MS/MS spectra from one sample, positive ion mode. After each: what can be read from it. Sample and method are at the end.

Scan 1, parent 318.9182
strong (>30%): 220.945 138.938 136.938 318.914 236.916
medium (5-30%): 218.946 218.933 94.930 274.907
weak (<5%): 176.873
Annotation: Likely inorganic or metal-containing ion. Retention 26 s.

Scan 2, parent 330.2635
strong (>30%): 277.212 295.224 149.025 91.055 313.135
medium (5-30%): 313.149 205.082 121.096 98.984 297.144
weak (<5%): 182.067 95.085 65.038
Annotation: Tentative composition C18H36NO4+. The call may need more than this one scan. Retention 31 s.

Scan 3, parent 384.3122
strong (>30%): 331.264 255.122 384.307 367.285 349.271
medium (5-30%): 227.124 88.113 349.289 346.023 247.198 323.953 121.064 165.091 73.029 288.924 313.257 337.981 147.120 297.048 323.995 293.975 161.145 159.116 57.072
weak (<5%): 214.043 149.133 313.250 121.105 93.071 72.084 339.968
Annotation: Tentative composition C22H42NO4+. Retention 47 s.

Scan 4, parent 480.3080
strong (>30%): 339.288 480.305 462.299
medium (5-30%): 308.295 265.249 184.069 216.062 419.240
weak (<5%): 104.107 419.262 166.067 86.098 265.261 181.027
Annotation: Composition C23H47NO7P+; not identified further. A better scan would help confirm this. Retention 107 s.

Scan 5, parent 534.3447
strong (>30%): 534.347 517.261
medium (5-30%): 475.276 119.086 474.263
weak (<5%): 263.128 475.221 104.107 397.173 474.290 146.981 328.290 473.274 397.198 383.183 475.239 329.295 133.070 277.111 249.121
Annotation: Precursor loses C3H9N to 475.276. Fragments with one fitting formula: 119.086 C9H11+, 104.107 C5H14NO+. Retention 113 s.

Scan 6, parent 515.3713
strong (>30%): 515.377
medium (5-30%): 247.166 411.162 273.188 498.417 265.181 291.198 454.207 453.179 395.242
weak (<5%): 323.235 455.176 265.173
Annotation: Tentative composition C30H52NaO5+. A better scan would help confirm this. Retention 131 s.

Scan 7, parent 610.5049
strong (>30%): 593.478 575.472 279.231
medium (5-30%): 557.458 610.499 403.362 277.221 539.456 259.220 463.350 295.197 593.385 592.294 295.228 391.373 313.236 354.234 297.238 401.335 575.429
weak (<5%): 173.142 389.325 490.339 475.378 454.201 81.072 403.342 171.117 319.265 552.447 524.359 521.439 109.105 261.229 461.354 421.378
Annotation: Precursor loses NH3 to 593.478, H2O + NH3 to 575.472. Retention 134 s.

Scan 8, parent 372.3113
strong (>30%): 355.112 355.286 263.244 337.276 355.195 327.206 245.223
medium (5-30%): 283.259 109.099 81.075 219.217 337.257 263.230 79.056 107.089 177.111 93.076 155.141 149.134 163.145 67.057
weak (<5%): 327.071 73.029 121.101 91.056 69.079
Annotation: Tentative composition C21H42NO4+. Retention 135 s.

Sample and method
Run type: pooled QC
Method: QTOF positive mode
Dataset: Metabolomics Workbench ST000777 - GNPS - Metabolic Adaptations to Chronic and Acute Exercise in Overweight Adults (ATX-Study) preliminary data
Keywords: Metabolomics Workbench, ST000777, MS analysis
